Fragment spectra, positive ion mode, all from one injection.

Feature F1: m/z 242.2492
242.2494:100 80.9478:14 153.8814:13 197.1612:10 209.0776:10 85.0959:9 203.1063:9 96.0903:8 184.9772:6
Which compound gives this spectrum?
Tentative composition C15H32NO+. This scan alone may not settle the call. RT = 444 s

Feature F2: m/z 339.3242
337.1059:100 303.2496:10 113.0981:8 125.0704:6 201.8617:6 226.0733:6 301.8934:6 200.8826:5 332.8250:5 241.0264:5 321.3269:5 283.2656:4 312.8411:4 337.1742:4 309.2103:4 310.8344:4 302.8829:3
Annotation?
Ion formula C22H43O2+; adduct and structure open. This scan alone may not settle the call. Much of the strong signal is not assigned to this ion. RT = 447 s

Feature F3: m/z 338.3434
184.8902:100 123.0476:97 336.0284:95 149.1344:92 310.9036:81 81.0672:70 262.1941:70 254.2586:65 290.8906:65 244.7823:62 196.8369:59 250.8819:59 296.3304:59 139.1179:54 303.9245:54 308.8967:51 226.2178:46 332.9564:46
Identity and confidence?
Ion formula C22H44NO+; adduct and structure open. This scan alone may not settle the call. RT = 456 s

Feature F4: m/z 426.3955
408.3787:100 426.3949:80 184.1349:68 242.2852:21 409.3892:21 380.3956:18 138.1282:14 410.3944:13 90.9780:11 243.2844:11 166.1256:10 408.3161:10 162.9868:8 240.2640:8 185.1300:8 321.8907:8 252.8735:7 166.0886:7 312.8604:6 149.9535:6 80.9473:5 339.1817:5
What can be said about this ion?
Ion formula C26H52NO3+; adduct and structure open. This scan alone may not settle the call. RT = 464 s

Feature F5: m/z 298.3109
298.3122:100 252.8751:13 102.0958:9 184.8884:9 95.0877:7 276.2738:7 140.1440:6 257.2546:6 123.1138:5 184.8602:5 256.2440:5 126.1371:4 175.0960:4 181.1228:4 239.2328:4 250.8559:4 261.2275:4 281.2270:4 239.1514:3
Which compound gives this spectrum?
Tentative composition C19H40NO+. RT = 469 s

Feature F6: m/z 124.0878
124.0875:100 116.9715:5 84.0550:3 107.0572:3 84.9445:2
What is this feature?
Tentative composition C6H10N3+. This scan alone may not settle the call. RT = 470 s

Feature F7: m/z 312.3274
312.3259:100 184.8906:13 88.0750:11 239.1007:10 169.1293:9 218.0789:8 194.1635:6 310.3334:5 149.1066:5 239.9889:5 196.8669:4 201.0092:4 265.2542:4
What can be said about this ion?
Ion formula C20H42NO+; adduct and structure open. This scan alone may not settle the call. RT = 476 s

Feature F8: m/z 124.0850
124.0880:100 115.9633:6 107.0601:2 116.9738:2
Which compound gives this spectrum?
Ion C6H10N3+, likely [M+H]+ of C6H9N3; structure open. RT = 478 s

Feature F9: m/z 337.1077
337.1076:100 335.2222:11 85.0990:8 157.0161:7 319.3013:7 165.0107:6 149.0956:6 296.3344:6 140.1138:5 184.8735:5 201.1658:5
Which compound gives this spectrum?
Tentative composition C18H18NaO5+. This scan alone may not settle the call. RT = 479 s

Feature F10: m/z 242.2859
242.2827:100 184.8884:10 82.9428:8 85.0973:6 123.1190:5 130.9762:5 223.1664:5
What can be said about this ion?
Ion formula C16H36N+; adduct and structure open. This scan alone may not settle the call. RT = 487 s

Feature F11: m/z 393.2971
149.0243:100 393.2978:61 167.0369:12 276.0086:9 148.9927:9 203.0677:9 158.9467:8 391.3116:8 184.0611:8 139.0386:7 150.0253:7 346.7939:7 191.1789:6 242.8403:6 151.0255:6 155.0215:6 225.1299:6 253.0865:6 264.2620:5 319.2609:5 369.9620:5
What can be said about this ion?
Tentative composition C24H41O4+. This scan alone may not settle the call. (p = 0.82). RT = 493 s.
Peak assignments: 139.0386: C7H7O3+; 149.0243: C8H5O3+; 191.1789: C14H23+; 319.2609: C21H35O2+; 393.2978: C24H41O4+ (precursor)

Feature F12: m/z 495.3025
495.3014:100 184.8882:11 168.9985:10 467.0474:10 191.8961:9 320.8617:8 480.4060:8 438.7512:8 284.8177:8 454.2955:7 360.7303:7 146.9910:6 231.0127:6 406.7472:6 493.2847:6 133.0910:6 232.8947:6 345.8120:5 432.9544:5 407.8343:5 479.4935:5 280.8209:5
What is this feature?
Ion formula C29H45NaO3P+; adduct and structure open. This ion alone may not settle the call. RT = 494 s

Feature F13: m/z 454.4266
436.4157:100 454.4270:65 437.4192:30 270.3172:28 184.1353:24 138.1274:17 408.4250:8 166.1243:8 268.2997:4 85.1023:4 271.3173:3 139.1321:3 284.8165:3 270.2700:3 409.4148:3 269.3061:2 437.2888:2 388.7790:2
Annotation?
Ion formula C28H56NO3+; adduct and structure open. This scan alone may not settle the call. (p = 0.97). RT = 494 s.
Peak assignments: 85.1023: C6H13+; 138.1274: C9H16N+; 268.2997: C18H38N+; 270.3172: C18H40N+; 436.4157: C28H54NO2+; 454.4270: C28H56NO3+ (precursor)
Possible structures for C28H55NO3 [M+H]+ (probability): 0.29 10-(octadecylamino)-10-oxodecanoic acid, CCCCCCCCCCCCCCCCCCNC(=O)CCCCCCCCC(=O)O; 0.71 other

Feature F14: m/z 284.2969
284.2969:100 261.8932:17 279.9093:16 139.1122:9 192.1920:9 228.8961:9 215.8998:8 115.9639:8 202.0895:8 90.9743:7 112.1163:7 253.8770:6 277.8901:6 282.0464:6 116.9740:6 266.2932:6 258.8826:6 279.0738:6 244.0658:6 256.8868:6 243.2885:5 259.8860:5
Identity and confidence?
Tentative composition C18H38NO+. This scan alone may not settle the call. RT = 495 s

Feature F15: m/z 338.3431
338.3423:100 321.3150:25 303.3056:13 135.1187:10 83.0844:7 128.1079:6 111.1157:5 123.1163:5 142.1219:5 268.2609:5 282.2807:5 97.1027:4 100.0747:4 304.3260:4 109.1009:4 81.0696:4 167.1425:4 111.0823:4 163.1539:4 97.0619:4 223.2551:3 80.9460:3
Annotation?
A weak lead: FA 22:1 amide, C22H43NO, [M+H]+. (p = 0.51). RT = 497 s.
Peak assignments: 81.0696: C6H9+; 83.0844: C6H11+; 100.0747: C5H10NO+; 109.1009: C8H13+; 111.1157: C8H15+; 123.1163: C9H15+; 128.1079: C7H14NO+; 142.1219: C8H16NO+; 167.1425: C11H19O+; 282.2807: C18H36NO+; 303.3056: C22H39+; 321.3150: C22H41O+; 338.3423: C22H44NO+ (precursor)

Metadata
Mass spectrometer: impact
Run type: blank
Method: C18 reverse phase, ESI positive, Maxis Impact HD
Data set: Malawi Legume Study
Tags: Stool, metabolomics
